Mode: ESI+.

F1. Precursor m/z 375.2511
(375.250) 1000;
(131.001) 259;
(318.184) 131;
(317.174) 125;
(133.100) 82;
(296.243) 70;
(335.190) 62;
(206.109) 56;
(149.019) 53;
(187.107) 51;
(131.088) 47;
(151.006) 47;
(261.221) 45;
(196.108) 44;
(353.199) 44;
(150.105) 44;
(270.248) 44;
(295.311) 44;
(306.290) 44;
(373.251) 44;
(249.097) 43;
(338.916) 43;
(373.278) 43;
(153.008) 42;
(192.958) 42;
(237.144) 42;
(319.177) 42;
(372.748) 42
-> The ion is C21H36NaO4+. Another ion of the same compound would help confirm this. Retention time: 581 s.

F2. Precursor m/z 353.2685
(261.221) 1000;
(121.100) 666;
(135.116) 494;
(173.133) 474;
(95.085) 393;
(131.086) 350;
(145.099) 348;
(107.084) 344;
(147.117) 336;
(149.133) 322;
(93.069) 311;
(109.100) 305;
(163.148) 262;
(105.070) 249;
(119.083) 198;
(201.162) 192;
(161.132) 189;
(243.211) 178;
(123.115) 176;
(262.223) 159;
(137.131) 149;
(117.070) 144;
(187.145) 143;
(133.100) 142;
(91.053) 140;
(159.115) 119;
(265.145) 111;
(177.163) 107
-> A weak lead: MG 18:3, C21H36O4, [M+H]+. Estimated probability 0.50. Retention time: 582 s.
Assigned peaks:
261.221 C18H29O+
243.211 C18H27+
177.163 C13H21+
173.133 C13H17+
163.148 C12H19+
161.132 C12H17+
149.133 C11H17+
147.117 C11H15+
137.131 C10H17+
135.116 C10H15+
133.100 C10H13+
131.086 C10H11+
123.115 C9H15+
121.100 C9H13+
117.070 C9H9+
109.100 C8H13+
107.084 C8H11+
105.070 C8H9+
95.085 C7H11+
93.069 C7H9+
91.053 C7H7+

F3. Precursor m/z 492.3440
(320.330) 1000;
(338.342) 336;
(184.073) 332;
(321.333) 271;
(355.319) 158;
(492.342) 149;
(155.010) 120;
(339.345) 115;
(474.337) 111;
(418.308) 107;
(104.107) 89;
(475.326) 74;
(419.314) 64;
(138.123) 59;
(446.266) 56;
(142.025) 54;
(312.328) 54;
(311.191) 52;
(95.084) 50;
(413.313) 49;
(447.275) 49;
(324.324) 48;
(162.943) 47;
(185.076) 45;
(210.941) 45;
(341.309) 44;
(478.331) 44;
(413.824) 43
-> Likely formula C25H50NO6P ([M+H]+, ion C25H51NO6P+). Estimated probability 0.90. Retention time: 589 s.
Assigned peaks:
492.342 precursor
478.331 C24H49NO6P+
474.337 C25H49NO5P+
418.308 C22H45NO4P+
413.313 C24H46O3P+
355.319 C22H43O3+
338.342 C22H44NO+
324.324 C21H42NO+
320.330 C22H42N+
184.073 C5H15NO4P+
155.010 C3H8O5P+
142.025 C2H9NO4P+
104.107 C5H14NO+
95.084 C7H11+

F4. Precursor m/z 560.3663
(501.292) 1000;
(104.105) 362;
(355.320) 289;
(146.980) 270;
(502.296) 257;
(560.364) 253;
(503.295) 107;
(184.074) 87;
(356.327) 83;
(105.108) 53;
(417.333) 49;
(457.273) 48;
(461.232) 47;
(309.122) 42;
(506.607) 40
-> A weak lead: LPC 19:0, C27H56NO7P, [M+Na]+. Estimated probability 0.54. Retention time: 589 s.
Assigned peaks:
560.364 precursor
501.292 C24H47NaO7P+
355.320 C22H43O3+
146.980 C2H5NaO4P+
104.105 C5H14NO+

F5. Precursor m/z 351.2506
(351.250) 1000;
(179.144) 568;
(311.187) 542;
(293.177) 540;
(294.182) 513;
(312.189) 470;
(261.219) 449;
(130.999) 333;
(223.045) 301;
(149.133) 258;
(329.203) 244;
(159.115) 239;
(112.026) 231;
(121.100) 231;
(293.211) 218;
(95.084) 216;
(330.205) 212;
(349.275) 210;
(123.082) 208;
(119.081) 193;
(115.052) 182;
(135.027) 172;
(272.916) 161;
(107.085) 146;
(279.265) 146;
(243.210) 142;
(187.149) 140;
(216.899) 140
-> Best ion formula, uncertain: C21H35O4+. This scan alone may not settle the call. Retention time: 590 s.

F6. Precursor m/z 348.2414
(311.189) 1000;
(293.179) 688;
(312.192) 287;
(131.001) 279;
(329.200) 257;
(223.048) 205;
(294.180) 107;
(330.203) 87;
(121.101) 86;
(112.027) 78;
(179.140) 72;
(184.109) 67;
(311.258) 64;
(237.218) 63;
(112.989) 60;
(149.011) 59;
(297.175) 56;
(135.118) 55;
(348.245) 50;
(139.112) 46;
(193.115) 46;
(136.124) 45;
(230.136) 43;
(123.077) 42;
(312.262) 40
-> Fragments with one fitting formula: 135.118 C10H15+, 121.101 C9H13+. Retention time: 591 s.

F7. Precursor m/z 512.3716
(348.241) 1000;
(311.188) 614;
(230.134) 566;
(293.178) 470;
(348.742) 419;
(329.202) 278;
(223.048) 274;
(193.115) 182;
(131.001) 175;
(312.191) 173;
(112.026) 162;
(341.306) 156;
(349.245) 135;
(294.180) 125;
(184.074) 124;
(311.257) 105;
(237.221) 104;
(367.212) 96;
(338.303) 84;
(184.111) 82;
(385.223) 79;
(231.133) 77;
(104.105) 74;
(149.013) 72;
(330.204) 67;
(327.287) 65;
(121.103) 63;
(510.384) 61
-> Fragments with one fitting formula: 104.105 C5H14NO+. Retention time: 593 s.

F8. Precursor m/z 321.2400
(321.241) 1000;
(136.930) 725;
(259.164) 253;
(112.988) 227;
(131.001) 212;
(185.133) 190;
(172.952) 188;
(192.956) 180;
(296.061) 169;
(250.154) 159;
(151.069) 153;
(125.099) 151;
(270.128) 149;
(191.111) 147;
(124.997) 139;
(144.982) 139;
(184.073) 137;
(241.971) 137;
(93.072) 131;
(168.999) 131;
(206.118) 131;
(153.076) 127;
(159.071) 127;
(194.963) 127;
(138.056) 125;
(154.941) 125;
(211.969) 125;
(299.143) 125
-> Best ion formula, uncertain: C18H34NaO3+. Another ion of the same compound would help confirm this. Much of the strong signal is not assigned to this ion. Retention time: 595 s.

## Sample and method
Source: Mus musculus
Instrument: maXis
Preparation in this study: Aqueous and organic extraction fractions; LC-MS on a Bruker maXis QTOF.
Extract: aqueous
Study: Mouse dataset
